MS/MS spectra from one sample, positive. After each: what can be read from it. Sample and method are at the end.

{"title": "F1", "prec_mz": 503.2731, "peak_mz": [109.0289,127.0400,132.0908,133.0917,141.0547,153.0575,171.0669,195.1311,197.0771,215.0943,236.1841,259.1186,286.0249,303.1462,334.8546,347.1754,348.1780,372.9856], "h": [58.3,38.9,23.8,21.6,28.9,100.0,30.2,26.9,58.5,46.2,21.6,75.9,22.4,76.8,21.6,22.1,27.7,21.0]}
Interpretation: Unknown. Elutes at 3.0 min.

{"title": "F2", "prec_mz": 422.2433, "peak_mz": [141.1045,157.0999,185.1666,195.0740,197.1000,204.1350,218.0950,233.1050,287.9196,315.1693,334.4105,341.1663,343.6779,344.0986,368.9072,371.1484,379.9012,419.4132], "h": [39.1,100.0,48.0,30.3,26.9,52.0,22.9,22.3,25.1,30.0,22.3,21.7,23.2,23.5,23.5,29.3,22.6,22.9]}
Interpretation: Unassigned. Elutes at 3.1 min.

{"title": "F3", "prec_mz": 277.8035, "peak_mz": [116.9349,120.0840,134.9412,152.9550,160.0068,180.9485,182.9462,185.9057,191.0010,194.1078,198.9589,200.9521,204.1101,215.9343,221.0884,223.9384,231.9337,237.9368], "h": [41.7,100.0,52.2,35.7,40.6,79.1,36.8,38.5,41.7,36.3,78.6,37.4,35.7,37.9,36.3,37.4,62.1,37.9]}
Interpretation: Likely inorganic or metal-containing ion. Confidence 0.65. Elutes at 3.2 min.

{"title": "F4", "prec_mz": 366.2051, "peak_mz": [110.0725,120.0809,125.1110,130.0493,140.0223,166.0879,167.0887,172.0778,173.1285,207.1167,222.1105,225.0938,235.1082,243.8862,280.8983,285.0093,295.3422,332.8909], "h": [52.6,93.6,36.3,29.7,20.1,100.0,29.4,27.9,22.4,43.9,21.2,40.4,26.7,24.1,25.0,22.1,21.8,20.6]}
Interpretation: Best ion formula, uncertain: C18H28N3O5+. Elutes at 3.4 min.

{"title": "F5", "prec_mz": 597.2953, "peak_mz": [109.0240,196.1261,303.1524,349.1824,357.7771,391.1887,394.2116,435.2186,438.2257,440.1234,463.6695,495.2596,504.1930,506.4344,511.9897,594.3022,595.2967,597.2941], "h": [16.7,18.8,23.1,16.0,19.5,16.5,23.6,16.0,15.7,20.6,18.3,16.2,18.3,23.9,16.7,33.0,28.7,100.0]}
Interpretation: Best ion formula, uncertain: C30H45O12+. This ion alone may not settle the call. Some main peaks are unassigned, so the spectrum may be mixed. Elutes at 3.5 min.

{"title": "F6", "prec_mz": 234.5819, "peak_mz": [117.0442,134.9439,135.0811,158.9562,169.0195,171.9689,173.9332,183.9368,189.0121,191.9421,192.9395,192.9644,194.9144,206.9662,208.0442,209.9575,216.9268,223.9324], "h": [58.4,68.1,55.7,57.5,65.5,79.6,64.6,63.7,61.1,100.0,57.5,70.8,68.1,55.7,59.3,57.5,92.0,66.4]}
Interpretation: Likely inorganic or metal-containing ion. Confidence 0.65. Elutes at 3.7 min.

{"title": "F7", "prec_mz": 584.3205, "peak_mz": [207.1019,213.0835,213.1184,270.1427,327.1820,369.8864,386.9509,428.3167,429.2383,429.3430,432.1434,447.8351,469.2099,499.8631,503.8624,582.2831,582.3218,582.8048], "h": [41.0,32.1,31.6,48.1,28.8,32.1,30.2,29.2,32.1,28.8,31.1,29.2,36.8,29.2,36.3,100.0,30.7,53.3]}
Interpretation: No annotation. Elutes at 3.7 min.

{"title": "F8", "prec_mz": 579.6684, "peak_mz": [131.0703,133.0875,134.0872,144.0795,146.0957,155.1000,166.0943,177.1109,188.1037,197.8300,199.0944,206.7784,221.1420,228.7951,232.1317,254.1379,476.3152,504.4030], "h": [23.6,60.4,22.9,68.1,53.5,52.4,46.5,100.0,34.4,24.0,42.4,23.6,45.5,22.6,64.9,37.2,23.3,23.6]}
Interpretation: Not annotated. Elutes at 4.2 min.

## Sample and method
Organism: Homo sapiens
Instrument: maXis
Preparation in this study: Mucus samples analysed by UPLC-MS/MS on a maXis QTOF instrument.
Material: sinus mucus
Study: CF sinusitis samples
Accession: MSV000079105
